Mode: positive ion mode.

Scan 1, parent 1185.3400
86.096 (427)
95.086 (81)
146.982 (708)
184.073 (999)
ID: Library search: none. No formula scored well. By mass alone: 95.086 C7H11+, 86.096 C5H12N+. tR 5.8 min.

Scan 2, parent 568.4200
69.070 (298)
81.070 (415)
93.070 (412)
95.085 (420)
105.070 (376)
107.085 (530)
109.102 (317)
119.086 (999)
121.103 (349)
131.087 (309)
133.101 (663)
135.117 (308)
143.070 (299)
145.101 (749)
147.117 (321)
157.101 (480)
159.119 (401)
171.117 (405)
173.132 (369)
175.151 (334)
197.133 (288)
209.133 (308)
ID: Tentative composition C30H59NNaO7+. Another ion of the same compound would help confirm this. tR 5.9 min.
Peaks:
- 69.070 C5H9+
- 81.070 C6H9+
- 93.070 C7H9+
- 95.085 C7H11+
- 105.070 C8H9+
- 107.085 C8H11+
- 119.086 C9H11+
- 133.101 C10H13+
- 135.117 C10H15+
- 143.070 C7H11O3+
- 145.101 C11H13+
- 147.117 C11H15+
- 157.101 C12H13+
- 171.117 C13H15+
- 173.132 C13H17+
- 197.133 C15H17+
- 209.133 C16H17+

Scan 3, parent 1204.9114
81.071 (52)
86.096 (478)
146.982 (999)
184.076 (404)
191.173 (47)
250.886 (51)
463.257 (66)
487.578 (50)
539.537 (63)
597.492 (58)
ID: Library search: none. No formula scored well. By mass alone: 86.096 C5H12N+, 81.071 C6H9+. tR 5.9 min.

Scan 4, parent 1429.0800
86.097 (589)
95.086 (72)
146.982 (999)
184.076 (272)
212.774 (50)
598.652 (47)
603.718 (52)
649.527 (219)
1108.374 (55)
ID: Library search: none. No formula scored well. By mass alone: 95.086 C7H11+, 86.097 C5H12N+. tR 6.0 min.

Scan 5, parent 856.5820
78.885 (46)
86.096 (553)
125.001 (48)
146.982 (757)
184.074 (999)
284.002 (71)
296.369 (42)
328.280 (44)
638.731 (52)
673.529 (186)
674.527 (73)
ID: Tentative composition C48H84NNaO8P+. Class: Glycerophospholipids. tR 6.1 min.
Peaks:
- 86.096 C5H12N+
- 146.982 C2H5NaO4P+

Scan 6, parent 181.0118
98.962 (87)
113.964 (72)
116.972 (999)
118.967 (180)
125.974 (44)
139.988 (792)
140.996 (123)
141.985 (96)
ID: Likely inorganic or metal-containing ion. tR 6.2 min.

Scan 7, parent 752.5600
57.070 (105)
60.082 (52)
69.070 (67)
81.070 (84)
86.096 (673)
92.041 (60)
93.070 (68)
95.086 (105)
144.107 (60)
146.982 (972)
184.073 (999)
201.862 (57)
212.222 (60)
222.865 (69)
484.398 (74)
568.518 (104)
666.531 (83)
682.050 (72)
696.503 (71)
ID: Tentative composition C43H79NO7P+. tR 6.3 min.
Peaks:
- 57.070 C4H9+
- 69.070 C5H9+
- 81.070 C6H9+
- 86.096 C5H12N+
- 93.070 C7H9+
- 95.086 C7H11+
- 184.073 C5H15NO4P+
- 568.518 C39H68O2+•

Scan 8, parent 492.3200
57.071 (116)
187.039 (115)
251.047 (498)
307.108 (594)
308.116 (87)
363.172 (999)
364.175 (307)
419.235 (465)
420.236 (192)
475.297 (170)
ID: [M+NH4]+ of C28H43O4P; best candidate, uncertain: bis(2,4-ditert-butylphenyl) hydrogen phosphate, CC(C)(C)c1ccc(OP(=O)(O)Oc2ccc(C(C)(C)C)cc2C(C)(C)C)c(C(C)(C)C)c1. Class: Organic phosphoric acids and derivatives. tR 6.4 min.
Ranked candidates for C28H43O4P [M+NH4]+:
- bis(2,4-ditert-butylphenyl) hydrogen phosphate, CC(C)(C)c1ccc(OP(=O)(O)Oc2ccc(C(C)(C)C)cc2C(C)(C)C)c(C(C)(C)C)c1 (0.64)
- bis(2,6-ditert-butylphenyl) hydrogen phosphate, CC(C)(C)c1cccc(C(C)(C)C)c1OP(=O)(O)Oc1c(C(C)(C)C)cccc1C(C)(C)C (0.04)
- bis(3,5-ditert-butylphenyl) hydrogen phosphate, CC(C)(C)c1cc(OP(=O)(O)Oc2cc(C(C)(C)C)cc(C(C)(C)C)c2)cc(C(C)(C)C)c1 (0.03)
- something else (0.29)
Peaks:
- 57.071 C4H9+
- 251.047 C12H12O4P+
- 307.108 C16H20O4P+
- 363.172 C20H28O4P+
- 419.235 C24H36O4P+
- 475.297 C28H44O4P+

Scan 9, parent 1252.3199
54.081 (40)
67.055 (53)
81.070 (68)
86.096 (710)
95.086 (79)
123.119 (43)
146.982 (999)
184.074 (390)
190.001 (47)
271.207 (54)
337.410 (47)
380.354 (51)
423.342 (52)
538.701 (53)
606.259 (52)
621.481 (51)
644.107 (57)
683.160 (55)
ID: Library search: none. No formula scored well. By mass alone: 95.086 C7H11+, 86.096 C5H12N+, 81.070 C6H9+, 67.055 C5H7+. tR 6.5 min.

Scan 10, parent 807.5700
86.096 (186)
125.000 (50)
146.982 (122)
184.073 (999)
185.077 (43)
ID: Tentative composition C44H82NNaO8P+. Class: Glycerophospholipids. The selected precursor is its M+1 isotope peak. tR 6.6 min.

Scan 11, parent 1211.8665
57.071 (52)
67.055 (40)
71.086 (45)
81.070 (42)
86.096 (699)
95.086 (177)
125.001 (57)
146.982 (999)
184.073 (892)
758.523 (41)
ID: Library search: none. No formula scored well. By mass alone: 95.086 C7H11+, 86.096 C5H12N+, 57.071 C4H9+. tR 6.7 min.

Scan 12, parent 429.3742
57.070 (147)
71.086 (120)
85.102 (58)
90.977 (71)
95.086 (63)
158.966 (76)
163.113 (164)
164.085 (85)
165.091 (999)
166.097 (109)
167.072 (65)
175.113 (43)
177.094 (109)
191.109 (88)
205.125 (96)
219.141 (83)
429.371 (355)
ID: C29H49O2+; most likely C29H48O2 as [M+H]+. No structure assigned. Class: Prenol lipids. A better scan would help confirm this. tR 6.7 min.
Ranked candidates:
- Cc1c(C)c2c(c(C)c1O)CCC(C)(C=CCC(C)CCCC(C)CCCC(C)C)O2 as [M+H]+ (0.11)
- Cc1c(C)c2c(c(C)c1O)CCC(C)(CCCC(C)CCCC(C)CCCC(C)(C)O)O2 as [M+H-H2O]+ (0.06)
- 13-hydroxy-alpha-tocopherol, Cc1c(C)c2c(c(C)c1O)CCC(C)(CCCC(C)CCCC(C)CCCC(C)CO)O2 as [M+H-H2O]+ (0.03)
- something else (0.80)
Peaks:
- 57.070 C4H9+
- 71.086 C5H11+
- 85.102 C6H13+
- 95.086 C7H11+
- 165.091 C10H13O2+
- 429.371 C29H49O2+ (precursor)

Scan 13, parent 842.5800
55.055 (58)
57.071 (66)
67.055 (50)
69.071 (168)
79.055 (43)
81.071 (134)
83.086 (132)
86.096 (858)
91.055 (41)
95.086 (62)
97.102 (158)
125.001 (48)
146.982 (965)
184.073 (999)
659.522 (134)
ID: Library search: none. No formula scored well. By mass alone: 97.102 C7H13+, 95.086 C7H11+, 86.096 C5H12N+, 83.086 C6H11+, 81.071 C6H9+, 69.071 C5H9+, 67.055 C5H7+, 57.071 C4H9+, 55.055 C4H7+. tR 6.8 min.

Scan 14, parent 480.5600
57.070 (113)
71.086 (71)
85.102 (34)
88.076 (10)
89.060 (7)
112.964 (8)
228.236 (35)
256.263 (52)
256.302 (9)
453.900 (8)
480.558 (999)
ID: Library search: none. No formula scored well. By mass alone: 89.060 C4H9O2+, 88.076 C4H10NO+, 85.102 C6H13+, 71.086 C5H11+, 57.070 C4H9+. tR 6.9 min.

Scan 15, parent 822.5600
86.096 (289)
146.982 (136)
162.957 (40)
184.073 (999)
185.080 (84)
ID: C46H81NO9P+; most likely C46H80NO9P as [M+H]+. No structure assigned. Class: Glycerophospholipids. tR 7.0 min.
Peaks:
- 86.096 C5H12N+
- 184.073 C5H15NO4P+
- 185.080 C9H13O4+

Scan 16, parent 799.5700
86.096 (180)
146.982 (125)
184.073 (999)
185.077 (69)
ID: Tentatively the lipid PC 36:4;O (C44H80NO9P, [M+H]+). The selected precursor is its M+1 isotope peak. tR 7.0 min.

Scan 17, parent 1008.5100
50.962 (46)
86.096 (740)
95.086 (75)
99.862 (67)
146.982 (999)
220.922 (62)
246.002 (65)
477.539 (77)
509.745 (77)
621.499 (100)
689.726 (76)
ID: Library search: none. No formula scored well. By mass alone: 95.086 C7H11+, 86.096 C5H12N+. Possible markers: 86.096 (leucine or isoleucine immonium). tR 7.2 min.

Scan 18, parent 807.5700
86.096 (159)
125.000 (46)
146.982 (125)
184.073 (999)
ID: Tentative composition C44H82NNaO8P+. Class: Glycerophospholipids. The selected precursor is its M+1 isotope peak. tR 7.2 min.

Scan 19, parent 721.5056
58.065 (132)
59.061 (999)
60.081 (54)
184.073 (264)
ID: Tentative composition C44H70N2O4P+. Another ion of the same compound would help confirm this. tR 7.3 min.
Peaks:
- 58.065 C3H8N+
- 59.061 C2H7N2+
- 60.081 C3H10N+
- 184.073 C5H15NO4P+

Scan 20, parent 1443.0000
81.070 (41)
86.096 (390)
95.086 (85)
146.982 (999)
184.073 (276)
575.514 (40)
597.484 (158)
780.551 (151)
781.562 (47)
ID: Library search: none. No formula scored well. By mass alone: 95.086 C7H11+, 86.096 C5H12N+. tR 7.3 min.

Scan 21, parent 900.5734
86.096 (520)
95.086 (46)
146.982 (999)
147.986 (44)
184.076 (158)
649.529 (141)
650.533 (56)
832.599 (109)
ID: Tentative composition C49H84NNaO10P+. Another ion of the same compound would help confirm this. tR 7.5 min.
Peaks:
- 86.096 C5H12N+
- 95.086 C7H11+
- 146.982 C2H5NaO4P+
- 184.076 C12H10NO+

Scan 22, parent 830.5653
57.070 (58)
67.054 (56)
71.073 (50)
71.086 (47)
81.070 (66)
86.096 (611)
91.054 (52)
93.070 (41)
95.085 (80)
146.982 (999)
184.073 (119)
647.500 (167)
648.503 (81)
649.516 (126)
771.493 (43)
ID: Tentative composition C46H82NNaO8P+. Class: Glycerophospholipids. tR 7.6 min.
Peaks:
- 57.070 C4H9+
- 67.054 C5H7+
- 71.086 C5H11+
- 81.070 C6H9+
- 86.096 C5H12N+
- 91.054 C7H7+
- 93.070 C7H9+
- 95.085 C7H11+
- 146.982 C2H5NaO4P+
- 771.493 C43H73NaO8P+

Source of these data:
Species: Homo sapiens
MS platform: Q Exactive
Preparation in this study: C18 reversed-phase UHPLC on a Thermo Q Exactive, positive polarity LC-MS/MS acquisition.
Material: blood plasma
Method: C18 RP-UHPLC, positive mode, Q Exactive
Data set: ONR HumanStudy
Keywords: Sleep
MassIVE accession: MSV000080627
